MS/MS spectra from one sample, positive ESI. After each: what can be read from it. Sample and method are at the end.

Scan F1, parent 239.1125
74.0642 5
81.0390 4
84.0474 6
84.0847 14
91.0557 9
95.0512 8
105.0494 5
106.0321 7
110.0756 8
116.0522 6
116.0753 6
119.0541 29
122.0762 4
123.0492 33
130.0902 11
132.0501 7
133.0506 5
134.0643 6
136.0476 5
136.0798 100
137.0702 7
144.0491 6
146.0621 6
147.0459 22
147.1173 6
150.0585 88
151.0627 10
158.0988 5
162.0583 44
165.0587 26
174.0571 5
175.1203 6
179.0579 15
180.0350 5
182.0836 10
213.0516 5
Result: No formula scored well. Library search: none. RT = 0.8 min

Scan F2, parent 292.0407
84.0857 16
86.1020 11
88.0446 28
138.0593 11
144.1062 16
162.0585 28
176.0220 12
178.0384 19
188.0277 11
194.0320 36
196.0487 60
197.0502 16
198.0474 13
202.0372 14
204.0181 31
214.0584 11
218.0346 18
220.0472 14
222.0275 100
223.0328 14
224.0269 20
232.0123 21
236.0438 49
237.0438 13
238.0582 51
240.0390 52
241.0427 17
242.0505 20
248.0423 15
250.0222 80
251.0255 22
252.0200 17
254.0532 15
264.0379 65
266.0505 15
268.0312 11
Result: Reads as metal adduct ion. (p = 0.74). RT = 0.6 min

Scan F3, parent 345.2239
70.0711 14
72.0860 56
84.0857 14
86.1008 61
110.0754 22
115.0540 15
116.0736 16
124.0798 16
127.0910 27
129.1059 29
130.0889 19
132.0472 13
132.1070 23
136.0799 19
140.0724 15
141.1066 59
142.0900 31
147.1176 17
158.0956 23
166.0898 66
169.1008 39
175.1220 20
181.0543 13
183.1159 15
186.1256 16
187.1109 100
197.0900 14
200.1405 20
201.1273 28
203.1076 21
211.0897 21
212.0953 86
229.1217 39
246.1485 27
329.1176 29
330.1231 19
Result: Ion formula probably C14H29N6O4+. This spectrum alone may not be enough to confirm it. Much of the strong signal is not assigned to this ion. RT = 3.0 min

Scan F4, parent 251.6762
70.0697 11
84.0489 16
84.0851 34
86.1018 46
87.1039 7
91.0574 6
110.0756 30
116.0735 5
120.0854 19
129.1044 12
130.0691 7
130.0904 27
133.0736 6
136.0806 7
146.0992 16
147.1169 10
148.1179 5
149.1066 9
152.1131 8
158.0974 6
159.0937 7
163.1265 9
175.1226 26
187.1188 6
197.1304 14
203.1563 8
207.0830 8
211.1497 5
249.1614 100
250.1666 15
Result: No formula scored well. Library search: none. RT = 2.8 min

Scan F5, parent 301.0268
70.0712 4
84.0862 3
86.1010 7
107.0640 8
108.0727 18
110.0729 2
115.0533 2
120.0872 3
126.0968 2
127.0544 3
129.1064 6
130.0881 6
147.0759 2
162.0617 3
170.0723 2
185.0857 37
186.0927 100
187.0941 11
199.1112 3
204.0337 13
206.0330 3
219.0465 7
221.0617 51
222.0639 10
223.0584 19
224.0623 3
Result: Losses from the precursor: HPO3 to 221.0617. No formula scored well. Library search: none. RT = 1.4 min

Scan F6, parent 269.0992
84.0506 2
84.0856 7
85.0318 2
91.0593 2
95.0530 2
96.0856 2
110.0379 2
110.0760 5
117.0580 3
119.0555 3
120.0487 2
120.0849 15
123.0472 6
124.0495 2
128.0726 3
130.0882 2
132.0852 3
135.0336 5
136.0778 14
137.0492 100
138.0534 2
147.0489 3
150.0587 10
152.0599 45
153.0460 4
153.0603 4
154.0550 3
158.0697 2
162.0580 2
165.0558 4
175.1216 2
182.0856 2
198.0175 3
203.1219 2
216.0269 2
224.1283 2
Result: Ion formula probably C11H18NaO6+. Another ion of the same compound would help confirm this. Much of the strong signal is not assigned to this ion. RT = 0.8 min

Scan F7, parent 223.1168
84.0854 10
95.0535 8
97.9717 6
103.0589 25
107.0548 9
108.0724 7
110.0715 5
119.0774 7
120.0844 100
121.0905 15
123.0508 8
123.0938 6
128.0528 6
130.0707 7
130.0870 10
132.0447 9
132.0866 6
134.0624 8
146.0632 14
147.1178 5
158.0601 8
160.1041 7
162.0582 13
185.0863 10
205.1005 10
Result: No formula scored well. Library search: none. RT = 1.1 min

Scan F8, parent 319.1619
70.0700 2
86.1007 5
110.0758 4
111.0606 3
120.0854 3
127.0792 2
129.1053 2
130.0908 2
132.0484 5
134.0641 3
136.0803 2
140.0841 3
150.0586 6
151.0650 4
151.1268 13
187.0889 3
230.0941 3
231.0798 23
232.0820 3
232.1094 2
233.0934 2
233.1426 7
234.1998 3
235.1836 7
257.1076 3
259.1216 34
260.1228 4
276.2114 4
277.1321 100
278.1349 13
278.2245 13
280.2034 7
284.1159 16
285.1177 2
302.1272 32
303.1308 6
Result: Reads as metal adduct ion. (p = 0.55). RT = 2.8 min

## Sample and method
Sample origin: Mus musculus
MS platform: impact
Extract: 50% methanol
Material: feces
Latitude and longitude as deposited: 32.84 N, 117.26 W
Time: day 49 post-infection
Infection phase: post
Health: healthy
Treatment: uninfected control
Method: LC-MS C18 positive ESI, maXis Impact
Repository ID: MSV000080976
